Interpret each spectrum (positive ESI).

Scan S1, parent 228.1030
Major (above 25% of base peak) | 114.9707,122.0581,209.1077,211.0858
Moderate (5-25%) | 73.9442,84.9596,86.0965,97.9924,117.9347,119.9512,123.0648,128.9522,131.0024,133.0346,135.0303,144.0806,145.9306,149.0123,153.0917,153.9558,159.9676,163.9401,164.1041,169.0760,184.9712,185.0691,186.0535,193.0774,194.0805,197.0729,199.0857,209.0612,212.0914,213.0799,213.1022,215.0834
Low-mass fragments fit 144.0806 C10H10N+, 86.0965 C5H12N+. Elutes at 519 s.

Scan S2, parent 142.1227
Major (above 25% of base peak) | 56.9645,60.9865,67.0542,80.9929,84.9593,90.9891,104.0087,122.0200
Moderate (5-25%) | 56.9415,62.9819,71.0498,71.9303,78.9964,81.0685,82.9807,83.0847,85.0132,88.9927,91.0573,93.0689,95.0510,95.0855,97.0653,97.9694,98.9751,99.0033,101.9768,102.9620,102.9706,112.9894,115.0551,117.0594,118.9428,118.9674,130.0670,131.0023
Low-mass fragments fit 97.0653 C6H9O+, 95.0855 C7H11+, 71.0498 C4H7O+, 67.0542 C5H7+. Elutes at 519 s.

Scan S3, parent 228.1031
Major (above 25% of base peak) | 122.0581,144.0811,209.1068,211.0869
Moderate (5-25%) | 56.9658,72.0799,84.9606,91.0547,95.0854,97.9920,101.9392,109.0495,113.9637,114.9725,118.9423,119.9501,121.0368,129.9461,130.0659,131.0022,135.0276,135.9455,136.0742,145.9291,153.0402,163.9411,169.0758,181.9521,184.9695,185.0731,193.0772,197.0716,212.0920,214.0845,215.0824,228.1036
Low-mass fragments fit 144.0811 C10H10N+, 130.0659 C9H8N+, 109.0495 C3H9O4+, 95.0854 C7H11+, 91.0547 C7H7+. Elutes at 520 s.

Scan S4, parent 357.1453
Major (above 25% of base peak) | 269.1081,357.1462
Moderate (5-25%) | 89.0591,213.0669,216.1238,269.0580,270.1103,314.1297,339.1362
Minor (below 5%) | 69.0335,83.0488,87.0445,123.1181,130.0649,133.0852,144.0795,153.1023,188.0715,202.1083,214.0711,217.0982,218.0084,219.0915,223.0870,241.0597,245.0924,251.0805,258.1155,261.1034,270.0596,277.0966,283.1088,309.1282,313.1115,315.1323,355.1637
Mass differences fit H2O to 339.1362. Low-mass fragments fit 130.0649 C9H8N+, 89.0591 C4H9O2+, 87.0445 C4H7O2+. Often a marker: 89.0591 (polyethylene glycol unit); isomers are possible. Elutes at 523 s.

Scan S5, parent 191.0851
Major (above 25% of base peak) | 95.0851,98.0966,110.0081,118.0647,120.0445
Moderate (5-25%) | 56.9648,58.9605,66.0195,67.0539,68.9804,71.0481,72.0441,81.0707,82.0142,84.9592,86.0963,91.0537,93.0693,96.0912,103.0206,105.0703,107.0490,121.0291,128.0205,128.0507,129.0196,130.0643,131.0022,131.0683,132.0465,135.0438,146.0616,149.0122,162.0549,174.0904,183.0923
Ion formula probably C7H15N2O2S+. This spectrum alone may not be enough to confirm it. Much of the strong signal is not assigned to this ion. Elutes at 524 s.

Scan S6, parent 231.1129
Major (above 25% of base peak) | 144.0810 [C10H10N+ (C3H5NO2 lost)],211.0872
Moderate (5-25%) | 88.0396 [C3H6NO2+],145.0849,192.0681,193.0762,212.0904
Minor (below 5%) | 56.9648,130.0650 [C9H8N+],154.0656,194.0787
Likely COC(=O)C1Cc2c([nH]c3ccccc23)CN1 or a close isomer (C13H14N2O2, [M+H]+). Estimated probability 0.76. Elutes at 524 s.
Structure candidates for C13H14N2O2 [M+H]+, most likely first: 0.38 COC(=O)C1Cc2c([nH]c3ccccc23)CN1; 0.62 other

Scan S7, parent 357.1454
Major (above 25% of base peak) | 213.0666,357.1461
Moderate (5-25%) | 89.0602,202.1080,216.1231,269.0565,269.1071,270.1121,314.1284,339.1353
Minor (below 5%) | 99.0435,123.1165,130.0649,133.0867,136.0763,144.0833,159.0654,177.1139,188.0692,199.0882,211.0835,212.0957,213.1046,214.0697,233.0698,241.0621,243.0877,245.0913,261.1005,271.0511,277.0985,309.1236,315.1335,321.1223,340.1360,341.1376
Mass differences fit H2O to 339.1353. Low-mass fragments fit 136.0763 C8H10NO+, 133.0867 C6H13O3+, 130.0649 C9H8N+, 123.1165 C9H15+, 89.0602 C4H9O2+. Often a marker: 89.0602 (polyethylene glycol unit); isomers are possible. Ranked ion formulas (unconfirmed): C19H21N2O5+ 0.31. Elutes at 525 s.

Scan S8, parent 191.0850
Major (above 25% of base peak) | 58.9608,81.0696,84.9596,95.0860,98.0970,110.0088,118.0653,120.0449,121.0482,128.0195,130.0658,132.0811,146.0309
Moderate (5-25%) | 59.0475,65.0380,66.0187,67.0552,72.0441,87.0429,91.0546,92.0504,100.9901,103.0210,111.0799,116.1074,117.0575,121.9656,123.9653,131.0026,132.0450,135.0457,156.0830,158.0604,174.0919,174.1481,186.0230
Ion formula probably C7H15N2O2S+. This spectrum alone may not be enough to confirm it. Much of the strong signal is not assigned to this ion. Elutes at 525 s.

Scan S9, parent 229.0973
Major (above 25% of base peak) | 193.0765 [C13H9N2+ (2 H2O lost)],211.0871 [C13H11N2O+ (H2O lost)]
Moderate (5-25%) | 144.0811 [C10H10N+ (C3H3NO2 lost)],194.0794,212.0903
Minor (below 5%) | 88.0394,192.0692
Tentatively 1-(9H-pyrido[3,4-b]indol-1-yl)ethane-1,2-diol, OCC(O)c1nccc2c1[nH]c1ccccc12 or a related isomer (C13H12N2O2, [M+H]+). Class: Harmala alkaloids. Estimated probability 0.52. Elutes at 529 s.
Structure candidates for C13H12N2O2 [M+H]+, most likely first: 0.37 1-(9H-pyrido[3,4-b]indol-1-yl)ethane-1,2-diol, OCC(O)c1nccc2c1[nH]c1ccccc12; 0.03 [1-(hydroxymethyl)-9H-pyrido[3,4-b]indol-3-yl]methanol, OCc1cc2c([nH]c3ccccc32)c(CO)n1; 0.60 other

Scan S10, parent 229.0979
Major (above 25% of base peak) | 193.0766 [C13H9N2+ (2 H2O lost)],211.0871 [C13H11N2O+ (H2O lost)]
Moderate (5-25%) | 144.0815 [C10H10N+ (C3H3NO2 lost)],194.0795,212.0900
Minor (below 5%) | 192.0685
Tentatively 1-(9H-pyrido[3,4-b]indol-1-yl)ethane-1,2-diol, OCC(O)c1nccc2c1[nH]c1ccccc12 or a related isomer (C13H12N2O2, [M+H]+). Class: Harmala alkaloids. Estimated probability 0.52. Elutes at 531 s.
Structure candidates for C13H12N2O2 [M+H]+, most likely first: 0.37 1-(9H-pyrido[3,4-b]indol-1-yl)ethane-1,2-diol, OCC(O)c1nccc2c1[nH]c1ccccc12; 0.03 [1-(hydroxymethyl)-9H-pyrido[3,4-b]indol-3-yl]methanol, OCc1cc2c([nH]c3ccccc32)c(CO)n1; 0.60 other

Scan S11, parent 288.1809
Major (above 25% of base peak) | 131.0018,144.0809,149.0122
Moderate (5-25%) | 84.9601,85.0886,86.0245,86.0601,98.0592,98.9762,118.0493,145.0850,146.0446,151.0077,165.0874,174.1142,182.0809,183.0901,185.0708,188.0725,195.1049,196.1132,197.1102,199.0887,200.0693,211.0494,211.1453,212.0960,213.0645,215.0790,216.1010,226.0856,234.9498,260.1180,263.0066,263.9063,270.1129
Low-mass fragments fit 118.0493 C4H8NO3+, 86.0601 C4H8NO+, 86.0245 C3H4NO2+. Ranked ion formulas (unconfirmed): C14H26NO5+ 0.15. Elutes at 533 s.

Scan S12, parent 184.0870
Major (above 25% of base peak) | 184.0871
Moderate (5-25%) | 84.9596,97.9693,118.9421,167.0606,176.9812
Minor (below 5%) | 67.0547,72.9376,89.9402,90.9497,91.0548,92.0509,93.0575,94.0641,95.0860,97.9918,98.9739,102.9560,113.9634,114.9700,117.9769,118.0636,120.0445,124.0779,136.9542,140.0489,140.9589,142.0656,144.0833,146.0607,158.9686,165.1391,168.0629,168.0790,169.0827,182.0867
Ion C11H10N3+, likely [M+H]+ of C11H9N3; structure open. Elutes at 535 s.

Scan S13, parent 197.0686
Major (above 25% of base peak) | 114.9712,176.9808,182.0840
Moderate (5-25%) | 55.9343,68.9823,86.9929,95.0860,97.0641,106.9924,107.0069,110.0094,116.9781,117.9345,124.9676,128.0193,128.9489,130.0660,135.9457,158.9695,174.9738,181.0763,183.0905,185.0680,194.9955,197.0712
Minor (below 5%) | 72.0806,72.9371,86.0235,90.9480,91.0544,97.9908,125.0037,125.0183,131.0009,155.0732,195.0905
Low-mass fragments fit 130.0660 C9H8N+. Elutes at 536 s.

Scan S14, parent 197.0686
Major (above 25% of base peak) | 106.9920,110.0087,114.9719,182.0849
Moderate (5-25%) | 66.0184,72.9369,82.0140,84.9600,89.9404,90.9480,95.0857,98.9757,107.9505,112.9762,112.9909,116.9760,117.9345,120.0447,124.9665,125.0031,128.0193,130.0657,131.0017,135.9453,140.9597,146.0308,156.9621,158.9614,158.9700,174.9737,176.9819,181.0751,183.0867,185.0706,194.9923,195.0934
Low-mass fragments fit 130.0657 C9H8N+. Elutes at 537 s.

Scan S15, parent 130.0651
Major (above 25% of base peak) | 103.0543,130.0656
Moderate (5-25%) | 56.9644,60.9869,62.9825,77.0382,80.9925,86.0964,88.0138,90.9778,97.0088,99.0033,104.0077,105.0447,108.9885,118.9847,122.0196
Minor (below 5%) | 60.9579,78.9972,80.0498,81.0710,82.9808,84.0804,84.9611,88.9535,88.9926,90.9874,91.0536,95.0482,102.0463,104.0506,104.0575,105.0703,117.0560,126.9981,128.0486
Ion formula probably C9H8N+. A better scan would help confirm this. Elutes at 537 s.

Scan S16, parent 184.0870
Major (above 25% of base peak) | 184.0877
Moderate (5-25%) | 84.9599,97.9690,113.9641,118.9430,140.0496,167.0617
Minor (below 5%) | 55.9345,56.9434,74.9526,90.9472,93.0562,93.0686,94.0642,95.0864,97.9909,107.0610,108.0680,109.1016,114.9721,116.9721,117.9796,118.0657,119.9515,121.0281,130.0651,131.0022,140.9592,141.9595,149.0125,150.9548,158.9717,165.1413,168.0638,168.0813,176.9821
Ion formula probably C11H10N3+. Elutes at 538 s.

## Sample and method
Species: Pseudomonas fluorescens
MS platform: maXis
Preparation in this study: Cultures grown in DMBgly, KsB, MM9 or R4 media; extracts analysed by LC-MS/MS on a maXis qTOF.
Strain: Pf0-1 LK194 Gac+
Medium: DMBgly
Data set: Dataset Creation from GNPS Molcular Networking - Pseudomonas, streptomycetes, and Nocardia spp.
Tags: paired omics, Pseudomonas, Nocardia, Streptomycetes
